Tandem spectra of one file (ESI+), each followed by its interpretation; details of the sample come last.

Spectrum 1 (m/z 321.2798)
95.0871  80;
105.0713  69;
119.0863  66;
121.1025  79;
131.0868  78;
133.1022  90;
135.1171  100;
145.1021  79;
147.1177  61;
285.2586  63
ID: C21H37O2+; most likely C21H36O2 as [M+H]+. No structure assigned. Eluted at 458 s.
Ranked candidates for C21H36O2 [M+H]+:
pregnanediol, CC(O)C1CCC2C3CCC4CC(O)CCC4(C)C3CCC12C (0.28)
bolasterone m, CC1CC2CC(O)CCC2(C)C2CCC3(C)C(CCC3(C)O)C12 (0.05)
other (0.67)
Peaks:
105.0713 = C8H9+
119.0863 = C9H11+
121.1025 = C9H13+
131.0868 = C10H11+ loss of C11H26O2
133.1022 = C10H13+ loss of C11H24O2
135.1171 = C10H15+ loss of C11H22O2
145.1021 = C11H13+ loss of C10H24O2
147.1177 = C11H15+ loss of C10H22O2
285.2586 = C21H33+ loss of 2 H2O

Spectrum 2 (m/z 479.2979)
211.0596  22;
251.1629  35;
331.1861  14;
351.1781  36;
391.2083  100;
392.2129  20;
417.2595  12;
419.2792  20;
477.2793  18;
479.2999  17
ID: Losses from the precursor: C2H4O2 to 419.2792. Eluted at 461 s.

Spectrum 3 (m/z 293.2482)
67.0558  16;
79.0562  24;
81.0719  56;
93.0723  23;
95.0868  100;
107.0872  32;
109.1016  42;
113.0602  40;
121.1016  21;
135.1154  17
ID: Composition C19H33O2+; not identified further. A better scan would help confirm this. Eluted at 462 s.
Peaks:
95.0868 = C7H11+ loss of C12H22O2
109.1016 = C8H13+ loss of C11H20O2
113.0602 = C6H9O2+ loss of C13H24
121.1016 = C9H13+ loss of C10H20O2

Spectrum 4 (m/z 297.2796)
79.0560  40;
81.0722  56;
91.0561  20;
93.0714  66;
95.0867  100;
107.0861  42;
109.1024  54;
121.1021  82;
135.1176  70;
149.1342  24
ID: C19H37O2+; most likely C19H36O2 as [M+H]+. No structure assigned. Eluted at 464 s.
Peaks:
95.0867 = C7H11+
107.0861 = C8H11+ loss of C11H26O2
109.1024 = C8H13+ loss of C11H24O2
121.1021 = C9H13+ loss of C10H24O2
135.1176 = C10H15+ loss of C9H22O2
149.1342 = C11H17+ loss of C8H20O2

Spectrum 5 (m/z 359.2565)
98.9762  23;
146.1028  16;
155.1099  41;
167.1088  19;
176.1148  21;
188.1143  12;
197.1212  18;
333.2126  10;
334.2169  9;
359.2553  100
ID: Not annotated. Eluted at 471 s.

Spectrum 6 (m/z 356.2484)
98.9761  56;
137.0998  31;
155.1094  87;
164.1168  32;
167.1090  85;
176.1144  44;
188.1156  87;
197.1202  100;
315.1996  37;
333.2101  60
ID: Not annotated. Eluted at 472 s.

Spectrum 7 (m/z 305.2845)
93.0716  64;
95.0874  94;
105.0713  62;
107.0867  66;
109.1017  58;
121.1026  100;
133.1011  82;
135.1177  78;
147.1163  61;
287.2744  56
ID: A weak lead: FA 21:2, C21H38O2, [M+H-H2O]+. Eluted at 474 s.
Peaks:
105.0713 = C8H9+
107.0867 = C8H11+ loss of C13H26O
109.1017 = C8H13+ loss of C13H24O
121.1026 = C9H13+ loss of C12H24O
133.1011 = C10H13+ loss of C11H24O
135.1177 = C10H15+ loss of C11H22O
287.2744 = C21H35+ loss of H2O

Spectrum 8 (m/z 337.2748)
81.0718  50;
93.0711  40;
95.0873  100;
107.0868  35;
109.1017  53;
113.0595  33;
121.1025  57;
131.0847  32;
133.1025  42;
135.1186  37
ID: Composition C21H37O3+; not identified further. Eluted at 483 s.
Peaks:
93.0711 = C7H9+
107.0868 = C8H11+
109.1017 = C8H13+
113.0595 = C6H9O2+
121.1025 = C9H13+
133.1025 = C10H13+

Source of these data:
Source given for the study: food metagenome
Mass spectrometer: maXis
Method: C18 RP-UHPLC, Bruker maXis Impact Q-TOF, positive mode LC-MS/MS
Extract: ethanol
Material: food and beverage
Project: Global Foodomics dataset 3500
Tags: food
Repository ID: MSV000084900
